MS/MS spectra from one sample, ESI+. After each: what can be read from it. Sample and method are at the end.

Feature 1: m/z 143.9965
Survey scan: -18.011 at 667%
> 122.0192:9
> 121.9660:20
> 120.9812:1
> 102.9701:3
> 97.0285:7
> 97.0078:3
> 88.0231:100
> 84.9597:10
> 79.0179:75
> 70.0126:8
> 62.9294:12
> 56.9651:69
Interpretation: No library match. No confident formula. Retention 10.3 min. Collision energy 40.

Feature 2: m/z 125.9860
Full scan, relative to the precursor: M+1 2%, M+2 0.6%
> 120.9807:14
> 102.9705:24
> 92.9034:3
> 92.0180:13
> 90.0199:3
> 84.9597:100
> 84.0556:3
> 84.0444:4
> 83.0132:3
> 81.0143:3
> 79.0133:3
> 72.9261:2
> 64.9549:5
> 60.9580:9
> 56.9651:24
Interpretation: Probably not a sample metabolite as such: calcium adduct ion, CaC3H4NO2+. Retention 10.3 min. Collision energy 40.

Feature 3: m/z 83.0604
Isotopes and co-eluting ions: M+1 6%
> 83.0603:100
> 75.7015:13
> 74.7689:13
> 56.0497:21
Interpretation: Ion formula C4H7N2+; adduct and structure open. A better scan would help confirm this. Retention 10.3 min. Collision energy 40.

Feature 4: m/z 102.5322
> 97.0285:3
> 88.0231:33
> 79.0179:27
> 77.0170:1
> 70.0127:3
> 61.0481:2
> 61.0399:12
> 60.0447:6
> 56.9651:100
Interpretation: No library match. No confident formula. The spectrum may be mixed. Retention 10.3 min. Collision energy 40.

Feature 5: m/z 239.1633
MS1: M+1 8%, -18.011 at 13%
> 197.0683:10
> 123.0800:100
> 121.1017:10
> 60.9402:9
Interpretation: Best ion formula, uncertain: C14H23O3+. A better scan would help confirm this. Retention 10.3 min. Collision energy 40.

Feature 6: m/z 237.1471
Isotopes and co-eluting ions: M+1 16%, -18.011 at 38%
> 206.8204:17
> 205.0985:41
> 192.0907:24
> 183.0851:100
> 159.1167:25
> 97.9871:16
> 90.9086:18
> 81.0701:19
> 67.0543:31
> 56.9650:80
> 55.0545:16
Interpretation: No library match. No confident formula. Neutral losses: C2H7N to 192.0907. Retention 10.3 min. Collision energy 40.

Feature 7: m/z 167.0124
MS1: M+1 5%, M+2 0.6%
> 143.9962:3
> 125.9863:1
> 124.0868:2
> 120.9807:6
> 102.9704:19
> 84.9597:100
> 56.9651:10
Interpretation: Likely inorganic or metal-containing ion. Retention 10.3 min. Collision energy 40.

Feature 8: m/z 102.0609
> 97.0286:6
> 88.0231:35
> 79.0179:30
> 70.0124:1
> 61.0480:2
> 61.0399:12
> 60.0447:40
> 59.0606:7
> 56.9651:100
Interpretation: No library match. No confident formula. The spectrum may be mixed. Retention 10.3 min. Collision energy 40.

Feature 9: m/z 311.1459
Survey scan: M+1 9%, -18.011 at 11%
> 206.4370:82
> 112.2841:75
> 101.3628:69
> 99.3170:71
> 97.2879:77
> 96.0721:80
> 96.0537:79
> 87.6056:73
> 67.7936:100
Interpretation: Best ion formula, uncertain: C14H24NaO6+. A better scan would help confirm this. Some main peaks are unassigned, so the spectrum may be mixed. Retention 10.4 min. Collision energy 40.

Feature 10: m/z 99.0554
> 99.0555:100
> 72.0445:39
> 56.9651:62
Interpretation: Ion formula C4H7N2O+; adduct and structure open. A better scan would help confirm this. The spectrum may be mixed. Retention 10.3 min. Collision energy 40.

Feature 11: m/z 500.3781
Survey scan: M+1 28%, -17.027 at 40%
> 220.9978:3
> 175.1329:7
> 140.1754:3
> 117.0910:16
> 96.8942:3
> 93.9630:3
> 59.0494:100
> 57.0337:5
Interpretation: Main product ions: 175.1329 C9H19O3+, 117.0910 C6H13O2+, 59.0494 C3H7O+, 57.0337 C3H5O+. Likely PPG (8), CC(O)COC(C)COC(C)COC(C)COC(C)COC(C)COC(C)COC(C)CO (C24H50O9, [M+NH4]+). Class: Organooxygen compounds. Retention 10.4 min. Collision energy 40.
Structure candidates for C24H50O9 [M+NH4]+, most likely first: PPG (8), CC(O)COC(C)COC(C)COC(C)COC(C)COC(C)COC(C)COC(C)CO 71%; CC(O)COC(C)COC(C)COC(C)COCC(C)OCC(C)OCC(C)OCC(C)O 6%; none of these 23%

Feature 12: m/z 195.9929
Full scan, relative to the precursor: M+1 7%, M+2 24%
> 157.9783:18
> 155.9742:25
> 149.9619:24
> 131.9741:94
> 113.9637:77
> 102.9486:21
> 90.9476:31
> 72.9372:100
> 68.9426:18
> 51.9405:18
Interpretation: Likely inorganic or metal-containing ion. Retention 10.4 min. Collision energy 40.

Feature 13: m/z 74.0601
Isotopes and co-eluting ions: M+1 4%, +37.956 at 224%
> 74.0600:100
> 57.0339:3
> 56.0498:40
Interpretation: Main product ions: 57.0339 C3H5O+, 56.0498 C3H6N+. Tentatively Aminoacetone, CC(=O)CN (C3H7NO, [M+H]+). Retention 10.3 min. Collision energy 40.
Structure candidates for C3H7NO [M+H]+, most likely first: Aminoacetone, CC(=O)CN 52%; none of these 48%

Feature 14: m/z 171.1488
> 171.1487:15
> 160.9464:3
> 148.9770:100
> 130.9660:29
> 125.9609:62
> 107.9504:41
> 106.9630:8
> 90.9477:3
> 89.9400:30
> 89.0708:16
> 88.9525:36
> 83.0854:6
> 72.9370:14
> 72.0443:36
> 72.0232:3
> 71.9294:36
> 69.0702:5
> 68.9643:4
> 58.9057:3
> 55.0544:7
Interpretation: Fragment formulas: 89.0708 C3H9N2O+, 72.0443 C3H6NO+. Best ion formula, uncertain: C9H19N2O+. Some main peaks are unassigned, so the spectrum may be mixed. The spectrum may be mixed. Retention 10.2 min. Collision energy 40.

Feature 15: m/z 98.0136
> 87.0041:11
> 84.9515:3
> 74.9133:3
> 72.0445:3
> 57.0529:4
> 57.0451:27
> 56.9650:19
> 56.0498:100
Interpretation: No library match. No confident formula. The spectrum may be mixed. Retention 10.3 min. Collision energy 40.

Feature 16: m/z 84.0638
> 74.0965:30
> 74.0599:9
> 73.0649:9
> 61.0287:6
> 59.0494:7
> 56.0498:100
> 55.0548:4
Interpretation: Ion formula C4H7N2+; adduct and structure open. What was isolated is the M+1 isotope of that ion. The spectrum may be mixed. Retention 10.3 min. Collision energy 40.

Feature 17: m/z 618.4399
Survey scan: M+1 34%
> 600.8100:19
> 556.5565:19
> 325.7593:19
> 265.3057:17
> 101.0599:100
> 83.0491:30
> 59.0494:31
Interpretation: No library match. Tentative formulas, best first: C33H66NO5P2+ 0.18. Retention 10.4 min. Collision energy 40.

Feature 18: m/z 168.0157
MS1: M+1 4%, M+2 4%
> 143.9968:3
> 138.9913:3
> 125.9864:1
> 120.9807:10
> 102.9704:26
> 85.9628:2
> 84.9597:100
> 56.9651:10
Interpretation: Likely inorganic or metal-containing ion. Retention 10.2 min. Collision energy 40.

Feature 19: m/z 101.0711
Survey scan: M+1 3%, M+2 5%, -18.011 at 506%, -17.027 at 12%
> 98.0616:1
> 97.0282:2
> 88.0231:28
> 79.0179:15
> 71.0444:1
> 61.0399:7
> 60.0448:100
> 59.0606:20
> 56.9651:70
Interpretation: Main product ions: 60.0448 C2H6NO+, 59.0606 C2H7N2+. Best ion formula, uncertain: C4H9N2O+. Retention 10.4 min. Collision energy 40.

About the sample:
Source: Canis lupus familiaris
Mass spectrometer: Thermo Q Exactive Orbitrap
Material: serum
This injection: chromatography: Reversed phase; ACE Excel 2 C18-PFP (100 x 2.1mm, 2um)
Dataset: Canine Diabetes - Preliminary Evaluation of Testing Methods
